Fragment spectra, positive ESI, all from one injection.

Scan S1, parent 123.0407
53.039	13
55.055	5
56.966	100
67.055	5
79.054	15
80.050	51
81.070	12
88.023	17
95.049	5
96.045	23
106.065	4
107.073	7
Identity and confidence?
Low-mass fragments fit 67.055 C5H7+, 53.039 C4H5+. RT = 21.6 min

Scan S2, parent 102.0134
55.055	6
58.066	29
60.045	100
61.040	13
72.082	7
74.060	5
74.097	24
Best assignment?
Not annotated. RT = 21.6 min

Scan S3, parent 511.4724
55.055	43	C4H7+
57.071	100	C4H9+
59.050	9	C3H7O+
68.058	6
71.086	42	C5H11+
82.963	5
83.049	22	C5H7O+
85.101	13	C6H13+
89.893	5
91.860	6
101.060	13	C5H9O2+
111.045	8	C6H7O2+
226.978	6
237.753	6
414.758	8
Best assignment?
Ion formula probably C32H63O4+. Likely class: Fatty Acyls. RT = 21.6 min

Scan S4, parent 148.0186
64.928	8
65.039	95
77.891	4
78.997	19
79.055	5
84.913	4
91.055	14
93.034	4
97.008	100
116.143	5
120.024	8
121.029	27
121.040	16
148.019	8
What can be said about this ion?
Ion formula probably C11H2N+. May be an in-source fragment. Much of the strong signal is not assigned to this ion. RT = 21.6 min

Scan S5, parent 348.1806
55.055	4	C4H7+
60.045	13	C2H6NO+
67.055	6	C5H7+
68.050	6	C4H6N+
69.034	40	C4H5O+
70.066	65	C4H8N+
79.055	10	C6H7+
81.070	16	C6H9+
86.060	17	C4H8NO+
91.055	32	C7H7+
93.070	5	C7H9+
98.061	100	C5H8NO+
105.070	21	C8H9+
115.054	13	C9H7+
117.070	12	C9H9+
128.063	28	C10H8+•
129.071	29	C10H9+
131.086	7	C10H11+
138.034	17
141.070	17	C11H9+
142.079	5
143.086	24	C11H11+
145.101	7	C11H13+
152.050	6	C11H6N+
156.094	6
171.117	34	C13H15+
173.133	13	C13H17+
199.112	15	C14H15O+
Which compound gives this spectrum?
C19H26NO5+; most likely C19H25NO5 as [M+H]+. No structure assigned. RT = 21.6 min

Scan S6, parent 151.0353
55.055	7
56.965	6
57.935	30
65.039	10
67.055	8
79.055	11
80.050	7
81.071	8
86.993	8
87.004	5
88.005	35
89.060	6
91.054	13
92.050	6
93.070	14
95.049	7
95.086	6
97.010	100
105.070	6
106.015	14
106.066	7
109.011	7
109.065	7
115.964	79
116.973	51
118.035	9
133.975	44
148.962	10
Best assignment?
Mass differences fit CH3NO to 106.015. Low-mass fragments fit 95.049 C6H7O+, 79.055 C6H7+, 67.055 C5H7+, 65.039 C5H5+, 55.055 C4H7+. RT = 21.7 min

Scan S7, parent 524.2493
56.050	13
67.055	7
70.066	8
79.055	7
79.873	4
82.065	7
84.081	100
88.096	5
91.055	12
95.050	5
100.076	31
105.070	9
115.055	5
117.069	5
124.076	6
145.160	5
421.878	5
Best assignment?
Ranked ion formulas (unconfirmed): C26H38NO10+ 0.81. Assuming C26H38NO10+: peaks explained: 117.069 C9H9+, 115.055 C9H7+, 105.070 C8H9+, 95.050 C6H7O+, 91.055 C7H7+, 79.055 C6H7+, 67.055 C5H7+. RT = 21.7 min

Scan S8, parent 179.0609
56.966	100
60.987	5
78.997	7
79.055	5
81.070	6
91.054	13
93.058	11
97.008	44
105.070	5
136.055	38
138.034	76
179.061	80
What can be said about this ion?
Mass differences fit HNCO to 136.055. Low-mass fragments fit 105.070 C8H9+, 91.054 C7H7+, 79.055 C6H7+. RT = 21.7 min

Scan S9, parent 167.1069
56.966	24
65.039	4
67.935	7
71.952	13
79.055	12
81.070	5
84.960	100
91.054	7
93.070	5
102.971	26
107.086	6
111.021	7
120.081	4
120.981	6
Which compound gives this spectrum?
Ion formula probably C10H15O2+. This ion alone may not settle the call. Much of the strong signal is not assigned to this ion. RT = 21.8 min

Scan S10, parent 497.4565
53.003	9	C3HO+
55.055	38	C4H7+
57.071	100	C4H9+
65.931	4
71.086	41	C5H11+
83.050	16	C5H7O+
85.101	20	C6H13+
100.999	4
101.060	26	C5H9O2+
111.044	4	C6H7O2+
129.055	6	C6H9O3+
191.242	4
221.820	5
253.176	5
378.449	4
386.241	4
487.776	5
What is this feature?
Ion formula probably C31H61O4+. RT = 21.8 min

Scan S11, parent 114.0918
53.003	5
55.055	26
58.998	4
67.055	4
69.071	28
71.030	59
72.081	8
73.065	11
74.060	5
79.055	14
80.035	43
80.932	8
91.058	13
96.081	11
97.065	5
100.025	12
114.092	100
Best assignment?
The ion is C6H12NO+. RT = 21.8 min

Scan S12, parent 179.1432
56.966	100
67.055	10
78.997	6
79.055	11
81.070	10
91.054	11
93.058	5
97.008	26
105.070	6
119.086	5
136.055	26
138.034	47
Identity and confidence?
Ion formula probably C12H19O+. Much of the strong signal is not assigned to this ion. RT = 21.8 min

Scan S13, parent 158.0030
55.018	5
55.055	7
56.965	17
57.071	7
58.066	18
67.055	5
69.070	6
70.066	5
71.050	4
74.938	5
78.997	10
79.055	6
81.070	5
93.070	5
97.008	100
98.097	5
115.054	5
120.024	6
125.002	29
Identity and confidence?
No confident match or formula. RT = 21.8 min

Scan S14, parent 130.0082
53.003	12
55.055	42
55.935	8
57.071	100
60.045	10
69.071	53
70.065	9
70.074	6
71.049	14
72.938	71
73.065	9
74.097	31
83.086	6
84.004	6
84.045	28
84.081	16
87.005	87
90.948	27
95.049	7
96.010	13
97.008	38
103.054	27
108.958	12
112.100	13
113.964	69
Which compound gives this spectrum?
Not annotated. RT = 21.9 min

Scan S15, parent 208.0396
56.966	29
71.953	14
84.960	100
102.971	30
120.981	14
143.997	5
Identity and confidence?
Likely inorganic or metal-containing ion. RT = 21.9 min

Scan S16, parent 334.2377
91.054	10	C7H7+
106.065	6	C7H8N+
117.058	20	C8H7N+•
118.066	69	C8H8N+
119.069	3
130.065	27	C9H8N+
131.074	12	C9H9N+•
132.081	42	C9H10N+
144.081	12	C10H10N+
146.097	20	C10H12N+
160.112	8	C11H14N+
162.091	19	C10H12NO+
176.107	22	C11H14NO+
190.123	3	C12H16NO+
272.200	13
290.211	6	C18H28NO2+ (loss of C2H4O)
334.238	100	C20H32NO3+ (precursor)
Annotation?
C20H32NO3+; most likely C20H31NO3 as [M+H]+. No structure assigned. RT = 21.9 min

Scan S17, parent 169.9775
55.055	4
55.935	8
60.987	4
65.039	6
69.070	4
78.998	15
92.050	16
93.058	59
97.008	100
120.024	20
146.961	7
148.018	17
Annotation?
Unknown. RT = 21.9 min

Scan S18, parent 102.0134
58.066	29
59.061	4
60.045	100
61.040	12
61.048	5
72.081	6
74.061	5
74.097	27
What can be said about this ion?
No confident match or formula. RT = 21.9 min

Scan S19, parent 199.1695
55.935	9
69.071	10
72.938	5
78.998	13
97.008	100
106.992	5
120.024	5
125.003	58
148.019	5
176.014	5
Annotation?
Ion formula probably C12H23O2+. This spectrum alone may not be enough to confirm it. Much of the strong signal is not assigned to this ion. RT = 22.0 min

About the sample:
Acquired on: Thermo-Fisher Q-Orbitrap MS/MS
Preparation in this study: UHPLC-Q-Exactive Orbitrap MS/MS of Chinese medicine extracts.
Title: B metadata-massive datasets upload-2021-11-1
